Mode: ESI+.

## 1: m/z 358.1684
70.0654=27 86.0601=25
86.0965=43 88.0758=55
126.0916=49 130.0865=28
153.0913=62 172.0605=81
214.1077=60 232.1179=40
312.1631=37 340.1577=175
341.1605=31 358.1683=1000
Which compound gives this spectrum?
Neutral losses: H2O to 340.1577, CH2O2 to 312.1631. Formula candidates: C17H28NO5S+ (score 0.89, explains 96%). If C17H28NO5S+: fragment formulas: 340.1577 C17H26NO4S+, 312.1631 C16H26NO3S+, 232.1179 C10H18NO5+, 214.1077 C10H16NO4+, 172.0605 C7H10NO4+, 153.0913 C9H13O2+, 130.0865 C6H12NO2+, 126.0916 C7H12NO+, 88.0758 C4H10NO+, 86.0965 C5H12N+, 86.0601 C4H8NO+, 70.0654 C4H8N+. Elutes at 2.5 min.

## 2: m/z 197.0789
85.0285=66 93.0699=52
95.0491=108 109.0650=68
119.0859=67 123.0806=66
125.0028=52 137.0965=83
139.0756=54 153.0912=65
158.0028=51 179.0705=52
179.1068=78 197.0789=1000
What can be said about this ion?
Fragments with one fitting formula: 95.0491 C6H7O+, 93.0699 C7H9+, 85.0285 C4H5O2+. Elutes at 2.5 min.

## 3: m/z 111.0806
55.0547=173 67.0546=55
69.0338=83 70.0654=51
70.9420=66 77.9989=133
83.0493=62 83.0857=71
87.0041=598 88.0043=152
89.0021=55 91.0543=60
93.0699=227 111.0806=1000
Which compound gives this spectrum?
The ion is C7H11O+. A better scan would help confirm this. Elutes at 2.5 min.

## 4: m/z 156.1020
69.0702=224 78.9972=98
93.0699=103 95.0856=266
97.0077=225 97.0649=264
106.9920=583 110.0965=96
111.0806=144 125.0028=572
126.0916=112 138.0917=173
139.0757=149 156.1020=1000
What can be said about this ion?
Ion C8H14NO2+, likely [M+H]+ of C8H13NO2; structure open. Elutes at 2.5 min.
Fragment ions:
  69.0702 C5H9+ loss of C3H5NO2
  93.0699 C7H9+ loss of CH5NO2
  95.0856 C7H11+ loss of CH3NO2
  97.0649 C6H9O+ loss of C2H5NO
  110.0965 C7H12N+ loss of CH2O2
  111.0806 C7H11O+ loss of CH3NO
  126.0916 C7H12NO+ loss of CH2O
  138.0917 C8H12NO+ loss of H2O
  139.0757 C8H11O2+ loss of NH3
  156.1020 precursor

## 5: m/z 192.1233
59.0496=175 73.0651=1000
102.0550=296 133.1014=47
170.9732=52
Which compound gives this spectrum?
Ion C8H18NO4+, likely [M+H]+ of C8H17NO4; structure open. Elutes at 2.3 min.
Fragment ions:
  59.0496 C3H7O+
  73.0651 C4H9O+
  102.0550 C4H8NO2+ loss of C4H10O2
Structure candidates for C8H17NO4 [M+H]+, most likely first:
  1-(1-methoxypropan-2-yloxy)propan-2-yl carbamate, COCC(C)OCC(C)OC(N)=O: 14%
  2-(2-methoxypropoxy)propyl carbamate, COC(C)COC(C)COC(N)=O: 3%
  none of these: 83%

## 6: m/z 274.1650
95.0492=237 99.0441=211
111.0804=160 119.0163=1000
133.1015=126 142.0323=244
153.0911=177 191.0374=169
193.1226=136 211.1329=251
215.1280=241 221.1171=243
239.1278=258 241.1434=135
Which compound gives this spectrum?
Ion C13H24NO5+, likely [M+NH4]+ of C13H20O5; structure open. Elutes at 2.6 min.
Fragment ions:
  95.0492 C6H7O+
  99.0441 C5H7O2+
  111.0804 C7H11O+
  133.1015 C10H13+
  153.0911 C9H13O2+
  193.1226 C12H17O2+ loss of CH7NO3
  211.1329 C12H19O3+ loss of CH5NO2
  215.1280 C11H19O4+ loss of C2H5NO
  221.1171 C13H17O3+ loss of 2 H2O + NH3
  239.1278 C13H19O4+ loss of H2O + NH3

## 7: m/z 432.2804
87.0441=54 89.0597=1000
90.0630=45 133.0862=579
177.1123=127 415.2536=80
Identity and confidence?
Likely Nonaethylene glycol, OCCOCCOCCOCCOCCOCCOCCOCCOCCO (C18H38O10, [M+NH4]+). Elutes at 2.5 min.
Fragment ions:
  87.0441 C4H7O2+
  89.0597 C4H9O2+ (piece *CCOCCO)
  133.0862 C6H13O3+ (piece *CCOCCOCCO)
  177.1123 C8H17O4+ (piece *CCOCCOCCOCCO)
  415.2536 C18H39O10+ loss of NH3
Structure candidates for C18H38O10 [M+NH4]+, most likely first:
  Nonaethylene glycol, OCCOCCOCCOCCOCCOCCOCCOCCOCCO: 88%
  none of these: 12%

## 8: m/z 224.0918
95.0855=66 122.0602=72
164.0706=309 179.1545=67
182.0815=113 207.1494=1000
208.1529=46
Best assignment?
Ion C11H14NO4+, likely [M+H]+ of C11H13NO4; structure open. Some main peaks are unassigned, so the spectrum may be mixed. Elutes at 2.4 min.

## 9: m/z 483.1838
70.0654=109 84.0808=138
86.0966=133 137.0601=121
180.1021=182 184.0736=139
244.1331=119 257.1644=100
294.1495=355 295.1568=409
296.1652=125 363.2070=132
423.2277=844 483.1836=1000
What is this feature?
Fragments with one fitting formula: 137.0601 C8H9O2+, 86.0966 C5H12N+, 84.0808 C5H10N+, 70.0654 C4H8N+. Possible markers: 84.0808 (lysine or pipecolate immonium). Elutes at 2.6 min.

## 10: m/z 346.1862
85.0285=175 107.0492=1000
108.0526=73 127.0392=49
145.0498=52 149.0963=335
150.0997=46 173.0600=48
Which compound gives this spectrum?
[M+NH4]+ of C16H24O7; a weak lead is Rhododendrin, CC(CCc1ccc(O)cc1)OC1OC(CO)C(O)C(O)C1O or something close to it. Elutes at 2.5 min.
Fragment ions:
  85.0285 C4H5O2+
  107.0492 C7H7O+
  127.0392 C6H7O3+
  145.0498 C6H9O4+
  149.0963 C10H13O+
  173.0600 C11H9O2+
Structure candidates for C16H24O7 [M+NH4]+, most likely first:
  Rhododendrin, CC(CCc1ccc(O)cc1)OC1OC(CO)C(O)C(O)C1O: 69%
  CC(O)CCc1ccc(OC2OC(CO)C(O)C(O)C2O)cc1: 6%
  none of these: 25%

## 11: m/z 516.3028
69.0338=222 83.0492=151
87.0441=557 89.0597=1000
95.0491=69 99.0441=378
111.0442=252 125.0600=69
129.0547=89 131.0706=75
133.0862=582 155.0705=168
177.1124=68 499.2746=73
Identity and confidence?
Ion formula probably C22H46NO12+. Elutes at 2.6 min.
Fragment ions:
  69.0338 C4H5O+
  83.0492 C5H7O+
  87.0441 C4H7O2+
  89.0597 C4H9O2+
  95.0491 C6H7O+
  99.0441 C5H7O2+
  111.0442 C6H7O2+
  125.0600 C7H9O2+
  129.0547 C6H9O3+
  131.0706 C6H11O3+
  133.0862 C6H13O3+
  155.0705 C8H11O3+
  177.1124 C8H17O4+
  499.2746 C22H43O12+ loss of NH3
Structure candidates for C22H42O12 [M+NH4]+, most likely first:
  OCCOCCOCCOCCOC1COC2C(OCCOCCOCCOCCO)COC12: 28%
  O=C(CCCCC(=O)OCCOCCOCCOCCO)OCCOCCOCCOCCO: 6%
  OCCOCCOCCOCCOCCOC1COC2C(OCCOCCOCCO)COC12 (in silico): 3%
  none of these: 63%

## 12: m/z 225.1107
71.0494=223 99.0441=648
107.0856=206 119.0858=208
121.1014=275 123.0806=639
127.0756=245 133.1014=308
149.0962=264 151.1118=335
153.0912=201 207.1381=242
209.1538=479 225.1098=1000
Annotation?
Ion formula probably C10H18NaO4+. This spectrum alone may not be enough to confirm it. Elutes at 2.5 min.
Fragment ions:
  71.0494 C4H7O+
  99.0441 C5H7O2+
  107.0856 C8H11+
  119.0858 C9H11+
  121.1014 C9H13+
  123.0806 C8H11O+
  127.0756 C7H11O2+ loss of C3H7NaO2
  133.1014 C10H13+ loss of H5NaO4
  149.0962 C10H13O+ loss of H5NaO3
  151.1118 C10H15O+ loss of H3NaO3
  153.0912 C9H13O2+ loss of CH5NaO2
  225.1098 precursor

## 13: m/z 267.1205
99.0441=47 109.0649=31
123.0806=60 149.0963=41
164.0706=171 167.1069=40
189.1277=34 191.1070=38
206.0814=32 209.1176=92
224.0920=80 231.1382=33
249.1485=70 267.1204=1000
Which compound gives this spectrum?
Ion C12H20NaO5+, likely [M+Na]+ of C12H20O5; structure open. A better scan would help confirm this. Elutes at 2.3 min.
Fragment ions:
  99.0441 C5H7O2+
  109.0649 C7H9O+
  123.0806 C8H11O+
  149.0963 C10H13O+
  167.1069 C10H15O2+
  191.1070 C12H15O2+ loss of H5NaO3
  209.1176 C12H17O3+ loss of H3NaO2
  267.1204 precursor

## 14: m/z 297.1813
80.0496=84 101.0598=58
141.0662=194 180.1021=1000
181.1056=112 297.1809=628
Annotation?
Ion formula probably C15H25N2O4+. A better scan would help confirm this. Elutes at 2.3 min.
Fragment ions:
  80.0496 C5H6N+
  101.0598 C5H9O2+
  141.0662 C6H9N2O2+
  180.1021 C10H14NO2+
  297.1809 precursor

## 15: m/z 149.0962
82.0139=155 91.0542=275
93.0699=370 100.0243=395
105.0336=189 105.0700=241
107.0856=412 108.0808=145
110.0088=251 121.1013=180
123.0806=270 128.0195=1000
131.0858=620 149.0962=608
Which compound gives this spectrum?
The ion is C10H13O+. Elutes at 2.6 min.
Fragment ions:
  91.0542 C7H7+ loss of C3H6O
  93.0699 C7H9+ loss of C3H4O
  105.0336 C7H5O+ loss of C3H8
  105.0700 C8H9+ loss of C2H4O
  107.0856 C8H11+ loss of C2H2O
  121.1013 C9H13+ loss of CO
  123.0806 C8H11O+ loss of C2H2
  131.0858 C10H11+ loss of H2O
  149.0962 precursor

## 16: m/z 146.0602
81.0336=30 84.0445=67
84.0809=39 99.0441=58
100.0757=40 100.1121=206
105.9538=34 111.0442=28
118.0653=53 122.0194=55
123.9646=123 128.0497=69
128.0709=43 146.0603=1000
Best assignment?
Ion formula probably C9H8NO+. Elutes at 2.5 min.

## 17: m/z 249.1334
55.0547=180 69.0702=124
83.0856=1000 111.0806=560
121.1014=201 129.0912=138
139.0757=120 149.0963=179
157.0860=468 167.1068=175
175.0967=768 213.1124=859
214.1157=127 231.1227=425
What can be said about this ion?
A weak lead: MG 8:1;O2, C11H20O6, [M+H]+. Elutes at 2.6 min.
Fragment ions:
  55.0547 C4H7+
  69.0702 C5H9+
  83.0856 C6H11+
  111.0806 C7H11O+
  121.1014 C9H13+
  129.0912 C7H13O2+
  139.0757 C8H11O2+
  149.0963 C10H13O+
  157.0860 C8H13O3+ loss of C3H8O3
  167.1068 C10H15O2+ loss of CH6O4
  175.0967 C8H15O4+ loss of C3H6O2
  213.1124 C11H17O4+ loss of 2 H2O
  231.1227 C11H19O5+ loss of H2O

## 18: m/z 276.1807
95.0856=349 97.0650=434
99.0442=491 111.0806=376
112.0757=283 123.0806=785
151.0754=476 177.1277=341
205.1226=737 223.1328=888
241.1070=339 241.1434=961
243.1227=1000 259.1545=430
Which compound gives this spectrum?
The ion is C13H26NO5+. Elutes at 2.5 min.
Fragment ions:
  95.0856 C7H11+
  97.0650 C6H9O+
  99.0442 C5H7O2+
  111.0806 C7H11O+
  123.0806 C8H11O+
  151.0754 C9H11O2+
  177.1277 C12H17O+ loss of CH9NO4
  205.1226 C13H17O2+ loss of H9NO3
  223.1328 C13H19O3+ loss of 2 H2O + NH3
  241.1434 C13H21O4+ loss of H2O + NH3
  259.1545 C13H23O5+ loss of NH3

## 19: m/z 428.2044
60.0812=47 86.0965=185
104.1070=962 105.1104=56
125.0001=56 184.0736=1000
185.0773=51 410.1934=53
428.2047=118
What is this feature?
Probably LPC 9:1;O2, C17H34NO9P, as [M+H]+. Elutes at 2.6 min.
Fragment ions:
  60.0812 C3H10N+
  86.0965 C5H12N+
  104.1070 C5H14NO+
  125.0001 C2H6O4P+
  184.0736 C5H15NO4P+
  410.1934 C17H33NO8P+ loss of H2O
  428.2047 precursor

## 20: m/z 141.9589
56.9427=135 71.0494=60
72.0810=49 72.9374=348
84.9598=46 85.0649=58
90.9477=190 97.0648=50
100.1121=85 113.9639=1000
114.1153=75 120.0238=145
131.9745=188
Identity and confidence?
Reads as inorganic or metal-containing ion. Elutes at 2.4 min.

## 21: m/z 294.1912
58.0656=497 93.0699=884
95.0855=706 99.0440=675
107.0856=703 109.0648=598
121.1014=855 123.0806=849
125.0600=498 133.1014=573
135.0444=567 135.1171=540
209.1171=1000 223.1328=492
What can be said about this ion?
Ion formula probably C13H28NO6+. Elutes at 2.6 min.
Fragment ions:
  58.0656 C3H8N+
  93.0699 C7H9+
  95.0855 C7H11+
  99.0440 C5H7O2+
  107.0856 C8H11+
  109.0648 C7H9O+
  121.1014 C9H13+
  123.0806 C8H11O+
  125.0600 C7H9O2+
  133.1014 C10H13+
  135.0444 C8H7O2+
  135.1171 C10H15+
  209.1171 C12H17O3+ loss of CH11NO3
  223.1328 C13H19O3+ loss of H9NO3

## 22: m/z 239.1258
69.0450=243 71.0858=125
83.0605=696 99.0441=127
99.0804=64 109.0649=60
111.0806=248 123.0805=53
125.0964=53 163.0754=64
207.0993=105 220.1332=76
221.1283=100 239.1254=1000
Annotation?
Ion formula probably C11H20NaO4+. A better scan would help confirm this. Elutes at 2.6 min.

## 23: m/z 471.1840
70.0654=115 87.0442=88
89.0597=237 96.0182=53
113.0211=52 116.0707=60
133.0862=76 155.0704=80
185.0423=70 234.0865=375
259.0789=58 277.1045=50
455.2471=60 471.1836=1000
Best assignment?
Fragments with one fitting formula: 155.0704 C8H11O3+, 133.0862 C6H13O3+, 116.0707 C5H10NO2+, 89.0597 C4H9O2+, 87.0442 C4H7O2+, 70.0654 C4H8N+. Possible markers: 133.0862 (polyethylene glycol unit), 89.0597 (polyethylene glycol unit), 70.0654 (proline immonium). Elutes at 2.4 min.

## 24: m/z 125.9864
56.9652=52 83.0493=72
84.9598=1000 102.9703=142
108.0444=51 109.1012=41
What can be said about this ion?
Likely calcium adduct ion: CaC3H4NO2+. Elutes at 2.6 min.

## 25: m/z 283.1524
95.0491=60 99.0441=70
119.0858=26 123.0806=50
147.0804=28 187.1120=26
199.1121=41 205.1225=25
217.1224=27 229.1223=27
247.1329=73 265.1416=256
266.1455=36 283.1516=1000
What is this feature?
Neutral losses: H2O to 265.1416. Fragments with one fitting formula: 123.0806 C8H11O+, 119.0858 C9H11+, 99.0441 C5H7O2+, 95.0491 C6H7O+. Formula candidates: C13H24NaO5+ (score 0.22, explains 75%). Elutes at 2.5 min.

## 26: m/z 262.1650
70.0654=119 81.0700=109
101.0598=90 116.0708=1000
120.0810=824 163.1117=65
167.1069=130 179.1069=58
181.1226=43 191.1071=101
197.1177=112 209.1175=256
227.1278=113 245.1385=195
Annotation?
Ion formula probably C12H24NO5+. Elutes at 2.4 min.
Fragment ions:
  70.0654 C4H8N+
  81.0700 C6H9+
  101.0598 C5H9O2+
  116.0708 C5H10NO2+
  120.0810 C8H10N+
  163.1117 C11H15O+ loss of CH9NO4
  167.1069 C10H15O2+ loss of C2H9NO3
  179.1069 C11H15O2+ loss of CH9NO3
  181.1226 C11H17O2+ loss of CH7NO3
  191.1071 C12H15O2+ loss of H9NO3
  197.1177 C11H17O3+ loss of CH7NO2
  209.1175 C12H17O3+ loss of 2 H2O + NH3
  227.1278 C12H19O4+ loss of H2O + NH3
  245.1385 C12H21O5+ loss of NH3

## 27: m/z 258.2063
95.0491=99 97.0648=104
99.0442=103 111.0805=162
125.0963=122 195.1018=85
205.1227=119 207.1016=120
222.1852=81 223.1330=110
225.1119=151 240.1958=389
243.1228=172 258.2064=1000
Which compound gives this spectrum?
Ion C14H28NO3+, likely [M+H]+ of C14H27NO3; structure open. Elutes at 2.5 min.
Fragment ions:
  95.0491 C6H7O+
  97.0648 C6H9O+
  99.0442 C5H7O2+
  111.0805 C7H11O+
  125.0963 C8H13O+
  222.1852 C14H24NO+ loss of 2 H2O
  240.1958 C14H26NO2+ loss of H2O
  258.2064 precursor
Structure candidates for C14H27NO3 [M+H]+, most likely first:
  CC1NC(CCCCCCCC(=O)O)CCC1O: 12%
  none of these: 88%

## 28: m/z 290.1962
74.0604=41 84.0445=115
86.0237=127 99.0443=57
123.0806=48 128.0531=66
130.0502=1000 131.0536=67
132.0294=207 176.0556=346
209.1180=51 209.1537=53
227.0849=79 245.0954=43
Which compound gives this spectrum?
Ion formula probably C14H28NO5+. Elutes at 2.4 min.
Fragment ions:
  74.0604 C3H8NO+
  84.0445 C4H6NO+
  86.0237 C3H4NO2+
  99.0443 C5H7O2+
  123.0806 C8H11O+
  130.0502 C5H8NO3+
  132.0294 C4H6NO4+
  176.0556 C6H10NO5+
  209.1180 C12H17O3+ loss of C2H11NO2
  209.1537 C13H21O2+ loss of CH7NO3

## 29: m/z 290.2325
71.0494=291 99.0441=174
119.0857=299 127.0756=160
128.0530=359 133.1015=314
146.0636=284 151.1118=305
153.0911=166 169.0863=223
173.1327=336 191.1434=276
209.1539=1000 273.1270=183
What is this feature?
Ion formula probably C15H32NO4+. Elutes at 2.5 min.
Fragment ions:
  71.0494 C4H7O+
  99.0441 C5H7O2+
  119.0857 C9H11+
  127.0756 C7H11O2+
  133.1015 C10H13+
  151.1118 C10H15O+
  153.0911 C9H13O2+
  173.1327 C13H17+
  191.1434 C13H19O+ loss of C2H13NO3
  209.1539 C13H21O2+ loss of C2H11NO2
